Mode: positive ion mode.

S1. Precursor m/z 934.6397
- 415.175; 1000 [C23H27O7+]
- 527.301; 691 [C31H43O7+]
- 471.239; 596 [C27H35O7+]
- 934.638; 591 [C56H88NO10+ precursor]
- 528.303; 363
- 749.425; 312 [C44H61O10+ loss of C12H27N]
- 219.174; 308 [C15H23O+]
- 416.177; 274
- 472.242; 183
- 563.230; 178
- 583.360; 154 [C35H51O7+]
- 805.486; 137 [C48H69O10+ loss of C8H19N]
- 750.429; 128
- 639.422; 120 [C39H59O7+]
Assignment: Tentatively CC(C)(C)c1cc(CCC(=O)OCC(CO)(COC(=O)CCc2cc(C(C)(C)C)c(O)c(C(C)(C)C)c2)COC(=O)CCc2cc(C(C)(C)C)c(O)c(C(C)(C)C)c2)cc(C(C)(C)C)c1O or a related isomer (C56H84O10, [M+NH4]+). Another ion of the same compound would help confirm this. (p = 0.51). Retention 11.7 min.

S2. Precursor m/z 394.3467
- 394.348; 1000 [C28H44N+ precursor]
- 134.096; 154 [C9H12N+]
- 323.260; 42 [C23H33N+•]
- 322.252; 24 [C23H32N+ (*C(C)(C)c1ccc(Nc2ccc(C(C)(C)CC(C)(C)C)cc2)cc1)]
- 324.259; 14
- 106.068; 14
Assignment: [M+H]+ of C28H43N, probably DODPA, CC(C)(C)CC(C)(C)c1ccc(Nc2ccc(C(C)(C)CC(C)(C)C)cc2)cc1. Likely class: Benzene and substituted derivatives. (p = 0.70). Retention 12.1 min.
Ranked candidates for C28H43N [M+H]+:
  70% DODPA, CC(C)(C)CC(C)(C)c1ccc(Nc2ccc(C(C)(C)CC(C)(C)C)cc2)cc1
  12% CCCCCC(C)(C)c1ccc(Nc2ccc(C(C)(C)CCCCC)cc2)cc1
  4% CCC(C)(C)C(C)(C)c1ccc(Nc2ccc(C(C)(C)C(C)(C)CC)cc2)cc1
  14% other

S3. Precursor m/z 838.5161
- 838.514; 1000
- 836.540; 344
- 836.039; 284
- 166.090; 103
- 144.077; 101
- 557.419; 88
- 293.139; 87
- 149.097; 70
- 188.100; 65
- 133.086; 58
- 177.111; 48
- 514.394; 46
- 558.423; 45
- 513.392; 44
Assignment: Small ions: 149.097 C10H13O+, 133.086 C6H13O3+. Commonly read as 133.086 (polyethylene glycol unit), though other structures fit. Retention 12.0 min.

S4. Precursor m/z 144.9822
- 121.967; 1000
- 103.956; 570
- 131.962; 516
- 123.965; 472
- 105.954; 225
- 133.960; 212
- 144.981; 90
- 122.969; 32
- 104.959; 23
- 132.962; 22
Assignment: Likely inorganic or metal-containing ion. (p = 0.80). Retention 11.6 min.

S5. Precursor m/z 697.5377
- 697.538; 1000 [C42H74NaO6+ precursor]
- 323.255; 144 [C18H36NaO3+]
- 357.290; 48
- 397.271; 42 [C24H38NaO3+]
- 215.180; 40 [C16H23+]
- 414.302; 36
- 552.534; 31
- 415.309; 30
- 416.314; 25
- 358.283; 25
- 324.255; 22
Assignment: Ion C42H74NaO6+, likely [M+Na]+ of C42H74O6; structure open. Likely class: Steroids and steroid derivatives. This scan alone may not settle the call. (p = 0.75). Retention 12.1 min.
Ranked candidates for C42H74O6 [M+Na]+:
  10% CCCCCCC(O)CCCCCCCCCCC(=O)OC1CCC2(C)C(CCC3C2CC(O)C2(C)C(C(C)CCC(=O)O)CCC32)C1 (in silico)
  3% CCCCCCC(O)CCCCCCCCCCC(=O)OC1CCC2(C)C(C1)CC(O)C1C2CCC2(C)C(C(C)CCC(=O)O)CCC12 (in silico)
  87% other

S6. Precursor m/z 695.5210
- 695.520; 1000 [C42H72NaO6+ precursor]
- 337.235; 213 [C18H34NaO4+]
- 251.091; 73 [C13H15O5+]
- 338.239; 65
- 692.447; 63
- 693.452; 52
- 552.529; 52 [C39H68O+•]
- 326.308; 50
- 269.102; 47 [C13H17O6+]
- 319.225; 39 [C18H32NaO3+]
- 357.269; 39
- 414.288; 38
- 374.278; 34
- 691.433; 33
Assignment: Tentative composition C42H72NaO6+. Likely class: Steroids and steroid derivatives. This scan alone may not settle the call. (p = 0.73). Retention 11.7 min.

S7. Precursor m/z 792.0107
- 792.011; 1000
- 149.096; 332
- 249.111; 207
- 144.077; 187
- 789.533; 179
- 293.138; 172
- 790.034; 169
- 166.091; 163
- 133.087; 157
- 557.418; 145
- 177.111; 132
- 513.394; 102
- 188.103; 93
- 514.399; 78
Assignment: Small ions: 133.087 C6H13O3+. Commonly read as 133.087 (polyethylene glycol unit), though other structures fit. Retention 12.1 min.

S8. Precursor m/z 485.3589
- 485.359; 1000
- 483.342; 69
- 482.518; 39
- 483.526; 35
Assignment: Tentative composition C29H50NaO4+. Another ion of the same compound would help confirm this. Retention 11.4 min.

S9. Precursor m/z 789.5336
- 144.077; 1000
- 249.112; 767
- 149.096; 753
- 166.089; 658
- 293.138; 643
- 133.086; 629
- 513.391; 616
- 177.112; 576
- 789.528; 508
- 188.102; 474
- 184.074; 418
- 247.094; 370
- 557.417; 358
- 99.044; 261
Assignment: Small ions: 149.096 C10H13O+, 133.086 C6H13O3+. Commonly read as 133.086 (polyethylene glycol unit), though other structures fit. Retention 12.1 min.

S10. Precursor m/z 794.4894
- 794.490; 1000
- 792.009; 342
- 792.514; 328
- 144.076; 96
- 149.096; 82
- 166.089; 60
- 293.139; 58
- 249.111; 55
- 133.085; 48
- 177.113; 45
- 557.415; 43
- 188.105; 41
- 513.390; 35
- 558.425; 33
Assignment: Small ions: 149.096 C10H13O+. Retention 12.1 min.

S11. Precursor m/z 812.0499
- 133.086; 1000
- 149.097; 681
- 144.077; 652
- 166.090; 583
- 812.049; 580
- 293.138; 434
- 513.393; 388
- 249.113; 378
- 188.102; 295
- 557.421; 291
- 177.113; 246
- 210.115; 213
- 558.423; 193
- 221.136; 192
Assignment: Small ions: 149.097 C10H13O+, 133.086 C6H13O3+. Commonly read as 133.086 (polyethylene glycol unit), though other structures fit. Retention 12.1 min.

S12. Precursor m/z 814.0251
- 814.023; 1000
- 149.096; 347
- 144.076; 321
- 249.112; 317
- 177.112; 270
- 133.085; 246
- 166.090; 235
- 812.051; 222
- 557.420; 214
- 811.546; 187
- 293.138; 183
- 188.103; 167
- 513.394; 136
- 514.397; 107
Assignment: Small ions: 149.096 C10H13O+, 144.076 C5H10N3O2+. Retention 12.1 min.

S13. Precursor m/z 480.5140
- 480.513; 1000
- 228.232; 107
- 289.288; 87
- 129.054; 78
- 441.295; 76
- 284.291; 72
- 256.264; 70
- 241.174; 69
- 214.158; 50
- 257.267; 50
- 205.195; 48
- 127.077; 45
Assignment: Tentative composition C32H66NO+. Retention 11.5 min.

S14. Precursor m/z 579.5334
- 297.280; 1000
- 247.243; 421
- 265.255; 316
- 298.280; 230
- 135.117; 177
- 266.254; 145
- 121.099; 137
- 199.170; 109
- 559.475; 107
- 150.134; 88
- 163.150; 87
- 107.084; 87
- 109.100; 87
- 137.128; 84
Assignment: Small ions: 135.117 C10H15+, 109.100 C8H13+. Retention 11.7 min.

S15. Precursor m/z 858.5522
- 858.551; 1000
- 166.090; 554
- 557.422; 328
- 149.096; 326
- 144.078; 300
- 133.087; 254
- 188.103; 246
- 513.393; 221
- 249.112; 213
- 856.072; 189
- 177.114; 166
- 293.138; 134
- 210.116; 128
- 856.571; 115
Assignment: Small ions: 149.096 C10H13O+. Retention 12.0 min.

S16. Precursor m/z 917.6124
- 415.175; 1000 [C23H27O7+]
- 527.299; 924 [C31H43O7+]
- 471.237; 917 [C27H35O7+]
- 749.423; 748 [C44H61O10+ loss of C12H24]
- 750.427; 401
- 693.363; 399 [C40H53O10+]
- 528.301; 361
- 259.170; 259 [C17H23O2+]
- 219.174; 258 [C15H23O+]
- 416.179; 241
- 731.413; 230 [C44H59O9+ loss of C12H26O]
- 472.241; 226
- 563.229; 216 [C32H35O9+]
- 163.112; 193 [C11H15O+]
Assignment: Tentatively CC(C)(C)c1cc(CCC(=O)OCC(CO)(COC(=O)CCc2cc(C(C)(C)C)c(O)c(C(C)(C)C)c2)COC(=O)CCc2cc(C(C)(C)C)c(O)c(C(C)(C)C)c2)cc(C(C)(C)C)c1O (C56H84O10, [M+H]+). (p = 0.66). Retention 11.7 min.
Ranked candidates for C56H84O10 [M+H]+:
  66% CC(C)(C)c1cc(CCC(=O)OCC(CO)(COC(=O)CCc2cc(C(C)(C)C)c(O)c(C(C)(C)C)c2)COC(=O)CCc2cc(C(C)(C)C)c(O)c(C(C)(C)C)c2)cc(C(C)(C)C)c1O
  34% other

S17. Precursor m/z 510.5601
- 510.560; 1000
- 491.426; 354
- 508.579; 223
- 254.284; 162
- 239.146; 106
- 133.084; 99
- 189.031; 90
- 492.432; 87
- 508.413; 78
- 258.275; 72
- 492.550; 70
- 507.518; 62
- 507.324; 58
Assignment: Tentative composition C34H72NO+. This scan alone may not settle the call. Retention 11.4 min.

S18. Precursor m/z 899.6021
- 219.175; 1000 [C15H23O+]
- 899.607; 497 [C56H83O9+ precursor]
- 220.177; 214
- 144.075; 30
- 307.259; 28
- 681.441; 28
- 221.179; 25
Assignment: Tentative composition C56H83O9+. Another ion of the same compound would help confirm this. (p = 0.74). Retention 11.7 min.

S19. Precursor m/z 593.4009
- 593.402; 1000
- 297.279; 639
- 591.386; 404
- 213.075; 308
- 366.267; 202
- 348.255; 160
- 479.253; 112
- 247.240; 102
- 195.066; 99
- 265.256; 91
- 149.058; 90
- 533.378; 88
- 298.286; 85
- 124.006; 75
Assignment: Precursor loses C2H4O2 to 533.378. Retention 11.6 min.

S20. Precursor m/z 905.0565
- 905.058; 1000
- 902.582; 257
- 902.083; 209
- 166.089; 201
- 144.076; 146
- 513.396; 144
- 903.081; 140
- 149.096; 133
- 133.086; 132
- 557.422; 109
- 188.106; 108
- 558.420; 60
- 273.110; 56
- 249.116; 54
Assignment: Small ions: 149.096 C10H13O+, 144.076 C5H10N3O2+, 133.086 C6H13O3+. Commonly read as 133.086 (polyethylene glycol unit), though other structures fit. Retention 12.0 min.

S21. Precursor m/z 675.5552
- 357.279; 1000 [C24H37O2+]
- 358.283; 231
- 283.265; 221 [C18H35O2+]
- 339.269; 123 [C24H35O+]
- 375.289; 77 [C24H39O3+]
- 265.253; 65 [C18H33O+]
- 275.199; 55 [C18H27O2+]
- 147.115; 52
- 215.180; 48 [C16H23+]
- 109.100; 48
- 229.197; 42
- 261.185; 42 [C17H25O2+]
- 359.285; 40
- 284.267; 39
Assignment: Ion C42H75O6+, likely [M+H]+ of C42H74O6; structure open. Likely class: Steroids and steroid derivatives. (p = 0.88). Retention 12.1 min.
Ranked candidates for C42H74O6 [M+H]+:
  8% CCCCCCC(O)CCCCCCCCCCC(=O)OC1CCC2(C)C(CCC3C2CC(O)C2(C)C(C(C)CCC(=O)O)CCC32)C1 (in silico)
  6% CCCCCCC(O)CCCCCCCCCCC(=O)OC1CCC2(C)C(C1)CC(O)C1C2CCC2(C)C(C(C)CCC(=O)O)CCC12 (in silico)
  86% other

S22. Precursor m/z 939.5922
- 939.594; 1000 [C56H84NaO10+ precursor]
- 415.177; 103 [C23H27O7+]
- 528.303; 97 [C29H45NaO7+•]
- 935.641; 90
- 471.236; 81
- 527.298; 78
- 219.172; 77 [C13H24NaO+]
- 472.240; 69
- 750.425; 67
- 936.643; 59
- 416.177; 42
- 937.656; 38
- 417.185; 30 [C30H25O2+]
- 220.177; 30
Assignment: Tentatively CC(C)(C)c1cc(CCC(=O)OCC(CO)(COC(=O)CCc2cc(C(C)(C)C)c(O)c(C(C)(C)C)c2)COC(=O)CCc2cc(C(C)(C)C)c(O)c(C(C)(C)C)c2)cc(C(C)(C)C)c1O or a related isomer (C56H84O10, [M+Na]+). This scan alone may not settle the call. (p = 0.51). Retention 11.6 min.
Ranked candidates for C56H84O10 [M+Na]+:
  31% CC(C)(C)c1cc(CCC(=O)OCC(CO)(COC(=O)CCc2cc(C(C)(C)C)c(O)c(C(C)(C)C)c2)COC(=O)CCc2cc(C(C)(C)C)c(O)c(C(C)(C)C)c2)cc(C(C)(C)C)c1O
  5% COCC(COC(=O)CCc1cc(C(C)C)c(O)c(C(C)(C)C)c1)(COC(=O)CCc1cc(C(C)(C)C)c(O)c(C(C)(C)C)c1)COC(=O)CCc1cc(C(C)(C)C)c(O)c(C(C)(C)C)c1
  64% other

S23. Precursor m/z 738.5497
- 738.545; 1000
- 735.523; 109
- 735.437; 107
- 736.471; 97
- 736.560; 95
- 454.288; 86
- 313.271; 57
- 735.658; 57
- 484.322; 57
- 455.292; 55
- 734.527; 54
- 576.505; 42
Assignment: Tentative composition C40H77NNaO9+. This scan alone may not settle the call. Retention 11.9 min.

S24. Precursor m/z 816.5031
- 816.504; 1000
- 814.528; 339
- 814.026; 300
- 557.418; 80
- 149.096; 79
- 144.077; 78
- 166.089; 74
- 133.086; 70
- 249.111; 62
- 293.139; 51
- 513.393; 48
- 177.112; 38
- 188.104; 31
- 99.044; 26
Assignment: Small ions: 149.096 C10H13O+, 144.077 C5H10N3O2+, 133.086 C6H13O3+. Commonly read as 133.086 (polyethylene glycol unit), though other structures fit. Retention 12.1 min.

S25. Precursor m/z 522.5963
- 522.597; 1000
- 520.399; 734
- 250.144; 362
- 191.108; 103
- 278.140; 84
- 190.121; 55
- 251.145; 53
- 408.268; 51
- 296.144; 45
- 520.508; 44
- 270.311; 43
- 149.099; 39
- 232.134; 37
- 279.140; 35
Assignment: Composition C36H76N+; not identified further. This scan alone may not settle the call. Retention 11.7 min.

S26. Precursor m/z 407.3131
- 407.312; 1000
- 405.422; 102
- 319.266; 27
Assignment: Composition C23H44NaO4+; not identified further. Another ion of the same compound would help confirm this. Retention 11.5 min.

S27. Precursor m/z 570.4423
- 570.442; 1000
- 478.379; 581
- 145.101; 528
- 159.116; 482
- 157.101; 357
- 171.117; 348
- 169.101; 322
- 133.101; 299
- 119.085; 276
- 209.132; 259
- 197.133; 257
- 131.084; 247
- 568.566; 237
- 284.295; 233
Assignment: Small ions: 171.117 C13H15+, 169.101 C13H13+, 157.101 C12H13+, 145.101 C11H13+, 133.101 C10H13+, 119.085 C9H11+. Retention 11.7 min.

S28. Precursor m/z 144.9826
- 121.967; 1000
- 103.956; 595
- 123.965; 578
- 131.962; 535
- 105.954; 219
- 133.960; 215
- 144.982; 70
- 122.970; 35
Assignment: Likely inorganic or metal-containing ion. (p = 0.80). Retention 12.1 min.

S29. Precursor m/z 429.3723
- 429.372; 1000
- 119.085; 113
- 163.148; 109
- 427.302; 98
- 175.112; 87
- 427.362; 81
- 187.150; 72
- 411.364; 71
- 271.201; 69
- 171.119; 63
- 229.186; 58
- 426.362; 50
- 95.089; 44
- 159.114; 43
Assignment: Composition C29H49O2+; not identified further. Retention 11.4 min.

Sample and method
Sample origin: Homo sapiens
Mass spectrometer: maXis
Study design: Fecal samples from people with cystic fibrosis were profiled by LC-MS for GNPS analysis.
Material: feces
Clinical group: cystic fibrosis
Data set: CF Fecal study
Keywords: cystic fibrosis, fecal
